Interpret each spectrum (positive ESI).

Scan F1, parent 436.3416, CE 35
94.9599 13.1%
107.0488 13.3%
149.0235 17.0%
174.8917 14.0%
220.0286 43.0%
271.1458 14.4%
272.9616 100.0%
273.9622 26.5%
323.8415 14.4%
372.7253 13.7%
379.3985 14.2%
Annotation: C26H46NO4+; most likely C26H42O4 as [M+NH4]+. No structure assigned. Much of the strong signal is not assigned to this ion. Retention time: 22.8 min.

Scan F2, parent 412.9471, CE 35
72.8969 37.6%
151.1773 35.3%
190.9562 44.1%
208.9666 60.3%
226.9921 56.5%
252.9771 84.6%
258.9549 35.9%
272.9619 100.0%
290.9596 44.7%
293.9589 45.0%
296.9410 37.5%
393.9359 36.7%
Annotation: Reads as inorganic or metal-containing ion. Retention time: 22.8 min.

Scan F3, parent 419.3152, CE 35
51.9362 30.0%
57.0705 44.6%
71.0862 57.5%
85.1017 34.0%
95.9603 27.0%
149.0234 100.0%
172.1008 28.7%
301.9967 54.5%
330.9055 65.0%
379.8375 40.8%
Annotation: Tentatively Maxacalcitol, C=C1C(=CC=C2CCCC3(C)C2CCC3C(C)OCCC(C)(C)O)CC(O)CC1O (C26H42O4, [M+H]+). Much of the strong signal is not assigned to this ion. Retention time: 22.9 min.

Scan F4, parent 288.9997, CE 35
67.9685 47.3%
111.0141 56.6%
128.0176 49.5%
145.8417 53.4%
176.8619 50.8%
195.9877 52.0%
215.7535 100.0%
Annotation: Reads as inorganic or metal-containing ion. Retention time: 23.2 min.

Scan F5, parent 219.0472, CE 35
53.0394 13.5% C4H5+
95.0496 100.0% C6H7O+
105.0452 37.8%
141.0005 98.6% C6H5O2S+
171.9267 5.0%
172.9436 5.1%
172.9525 12.9%
190.9538 5.9%
190.9627 5.1%
195.9880 21.0%
210.9651 7.4%
213.9884 5.7%
213.9987 12.8%
219.0476 98.2% precursor
Annotation: Tentatively Diphenylsulfone, O=S(=O)(c1ccccc1)c1ccccc1 (C12H10O2S, [M+H]+). The call may need more than this one scan. Retention time: 23.8 min.
Possible structures for C12H10O2S [M+H]+ (probability): Diphenylsulfone, O=S(=O)(c1ccccc1)c1ccccc1 0.58; none of these 0.42

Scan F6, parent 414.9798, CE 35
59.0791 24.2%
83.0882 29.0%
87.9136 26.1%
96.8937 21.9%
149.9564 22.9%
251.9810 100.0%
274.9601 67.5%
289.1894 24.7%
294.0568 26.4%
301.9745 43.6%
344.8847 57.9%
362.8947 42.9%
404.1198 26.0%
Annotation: Reads as inorganic or metal-containing ion. Retention time: 24.1 min.

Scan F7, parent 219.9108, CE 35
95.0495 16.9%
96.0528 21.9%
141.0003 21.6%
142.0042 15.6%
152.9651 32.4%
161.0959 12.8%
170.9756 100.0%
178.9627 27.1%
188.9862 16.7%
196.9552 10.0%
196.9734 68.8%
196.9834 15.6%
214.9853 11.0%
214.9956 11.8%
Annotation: Reads as inorganic or metal-containing ion. The spectrum may be mixed. Retention time: 24.2 min.

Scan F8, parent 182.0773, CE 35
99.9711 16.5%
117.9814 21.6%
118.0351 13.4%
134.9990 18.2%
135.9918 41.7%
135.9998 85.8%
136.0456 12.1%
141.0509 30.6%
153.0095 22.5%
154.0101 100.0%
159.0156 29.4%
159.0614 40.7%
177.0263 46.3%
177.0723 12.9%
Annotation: Probably not a sample metabolite as such: magnesium adduct ion, MgC6H12N3O2+. The spectrum may be mixed. Retention time: 24.4 min.

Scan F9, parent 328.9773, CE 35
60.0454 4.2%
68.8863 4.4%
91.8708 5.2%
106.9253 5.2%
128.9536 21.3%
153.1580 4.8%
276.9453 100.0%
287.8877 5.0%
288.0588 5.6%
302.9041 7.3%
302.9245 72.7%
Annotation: Reads as inorganic or metal-containing ion. Retention time: 24.4 min.

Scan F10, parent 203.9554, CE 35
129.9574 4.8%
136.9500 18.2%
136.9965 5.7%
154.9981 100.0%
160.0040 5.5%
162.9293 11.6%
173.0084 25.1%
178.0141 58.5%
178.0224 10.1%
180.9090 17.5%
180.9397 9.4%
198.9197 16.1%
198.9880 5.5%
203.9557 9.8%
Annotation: Reads as inorganic or metal-containing ion. A better scan would help confirm this. Retention time: 24.4 min.

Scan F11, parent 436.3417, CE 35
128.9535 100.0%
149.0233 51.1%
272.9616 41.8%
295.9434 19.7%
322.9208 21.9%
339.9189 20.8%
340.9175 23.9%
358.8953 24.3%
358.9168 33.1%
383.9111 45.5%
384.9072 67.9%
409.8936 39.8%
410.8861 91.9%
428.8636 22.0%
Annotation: Ion formula probably C26H46NO4+. Much of the strong signal is not assigned to this ion. Retention time: 24.5 min.

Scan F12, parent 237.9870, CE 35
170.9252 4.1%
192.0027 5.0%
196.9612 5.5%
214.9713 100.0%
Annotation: Reads as inorganic or metal-containing ion. Retention time: 24.5 min.

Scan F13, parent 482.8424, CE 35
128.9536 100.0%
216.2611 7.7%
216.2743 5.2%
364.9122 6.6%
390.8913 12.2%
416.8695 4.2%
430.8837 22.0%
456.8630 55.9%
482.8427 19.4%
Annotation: Reads as inorganic or metal-containing ion. Retention time: 24.6 min.

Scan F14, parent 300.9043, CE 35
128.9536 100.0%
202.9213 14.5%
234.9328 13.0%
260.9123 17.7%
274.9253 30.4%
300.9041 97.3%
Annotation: Reads as inorganic or metal-containing ion. Retention time: 24.6 min.

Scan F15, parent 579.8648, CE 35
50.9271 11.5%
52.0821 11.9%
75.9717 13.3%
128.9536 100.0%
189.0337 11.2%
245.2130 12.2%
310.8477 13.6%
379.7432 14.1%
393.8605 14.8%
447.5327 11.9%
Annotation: Reads as inorganic or metal-containing ion. Retention time: 24.7 min.

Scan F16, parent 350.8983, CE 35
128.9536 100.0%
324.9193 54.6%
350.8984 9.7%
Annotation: Reads as inorganic or metal-containing ion. Retention time: 24.8 min.

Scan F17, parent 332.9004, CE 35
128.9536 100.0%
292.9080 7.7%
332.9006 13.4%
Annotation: Reads as inorganic or metal-containing ion. Retention time: 24.8 min.

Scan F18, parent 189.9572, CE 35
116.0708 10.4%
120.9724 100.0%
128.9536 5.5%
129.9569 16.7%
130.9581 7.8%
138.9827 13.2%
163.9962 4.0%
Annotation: Reads as inorganic or metal-containing ion. Retention time: 24.9 min.

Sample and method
Mass spectrometer: Q Exactive
Preparation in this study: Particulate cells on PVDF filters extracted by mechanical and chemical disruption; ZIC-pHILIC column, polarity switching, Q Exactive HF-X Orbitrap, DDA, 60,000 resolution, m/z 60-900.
Run details: time: 0 hours; treatment: unamended control (no labelled homarine); setting: Puget Sound seawater, 8 m depth, summer; latitude and longitude as deposited: 48.15 N, 123.01 W; method: HILIC positive mode DDA; material: marine particulate matter on filter
Study: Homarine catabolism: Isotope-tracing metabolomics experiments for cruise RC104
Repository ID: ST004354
